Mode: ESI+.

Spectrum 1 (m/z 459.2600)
85.030 26 C4H5O2+
159.118 30 C12H15+
160.129 10
161.132 19 C12H17+
177.167 14
191.182 10
193.054 12
201.163 100 C15H21+
202.167 29
219.148 12
219.175 96 C15H23O+
220.177 33
237.186 22 C15H25O2+
279.197 15 C17H27O3+
381.230 24 C21H33O6+ (C2H6O3 lost)
382.233 9
441.251 36 C23H37O8+ (H2O lost)
442.258 10
Result: Best ion formula, uncertain: C23H39O9+. RT = 123 s

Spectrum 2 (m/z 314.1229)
120.087 11
121.020 9
134.060 85 C8H8NO+
149.059 67 C9H9O2+
151.038 27 C8H7O3+
152.069 100 C8H10NO2+
153.048 10
209.030 9
214.023 10
257.082 9
269.084 10
272.054 12
277.919 10
290.945 12
292.095 10
292.750 10
293.111 15
312.130 10
Result: C14H20NO7+; most likely C14H19NO7 as [M+H]+. No structure assigned. RT = 136 s

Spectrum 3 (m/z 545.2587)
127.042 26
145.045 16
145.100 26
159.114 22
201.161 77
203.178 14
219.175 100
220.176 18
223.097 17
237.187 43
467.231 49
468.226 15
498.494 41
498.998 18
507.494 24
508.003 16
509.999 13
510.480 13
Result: Best ion formula, uncertain: C26H41O12+. Some main peaks are unassigned, so the spectrum may be mixed. RT = 144 s

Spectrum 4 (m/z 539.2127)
163.038 4 C9H7O3+
175.039 100 C10H7O3+
231.102 66 C14H15O3+
232.103 19
323.125 5
325.093 6 C15H17O8+
393.155 30 C20H25O8+
394.146 5
428.849 5
498.492 18
503.745 4
507.501 20
510.002 4
Result: Best ion formula, uncertain: C26H35O12+. RT = 171 s

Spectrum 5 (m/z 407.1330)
170.965 4
175.038 13 C10H7O3+
191.033 7 C10H7O4+
203.040 11 C4H11O9+
217.087 6 C13H13O3+
234.939 4
245.081 100 C14H13O4+
246.084 5
301.033 4
407.134 25 C20H23O9+ precursor
Result: C20H23O9+; most likely C20H22O9 as [M+H]+. No structure assigned. RT = 188 s

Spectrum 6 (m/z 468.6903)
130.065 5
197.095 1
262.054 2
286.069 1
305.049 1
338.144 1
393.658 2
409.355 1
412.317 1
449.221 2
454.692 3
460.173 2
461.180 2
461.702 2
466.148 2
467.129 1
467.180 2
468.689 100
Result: Losses from the precursor: C2H5NO2 to 393.658. Small ions: 130.065 C9H8N+. Possible markers: 130.065 (indole methylene). Formula: undetermined. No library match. RT = 192 s

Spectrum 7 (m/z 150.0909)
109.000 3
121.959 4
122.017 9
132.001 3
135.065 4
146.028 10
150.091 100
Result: Best ion formula, uncertain: C9H12NO+. A better scan would help confirm this. RT = 195 s

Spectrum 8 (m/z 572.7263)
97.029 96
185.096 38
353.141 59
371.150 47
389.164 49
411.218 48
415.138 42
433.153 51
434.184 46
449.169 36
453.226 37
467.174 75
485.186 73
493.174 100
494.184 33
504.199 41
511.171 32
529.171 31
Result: Formula: undetermined. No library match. RT = 210 s

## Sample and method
Organism or sample type: Citrus sinensis
Acquired on: maXis 4G
Preparation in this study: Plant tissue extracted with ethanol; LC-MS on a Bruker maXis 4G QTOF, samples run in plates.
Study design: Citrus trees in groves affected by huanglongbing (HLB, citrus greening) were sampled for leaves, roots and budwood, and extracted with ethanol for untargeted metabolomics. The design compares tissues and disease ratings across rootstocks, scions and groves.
Hlb disease rating: 3
Genotype: rootstock: Sour Orange
Health: Sick
Material: Roots
Strain: Parson Brown
Dataset: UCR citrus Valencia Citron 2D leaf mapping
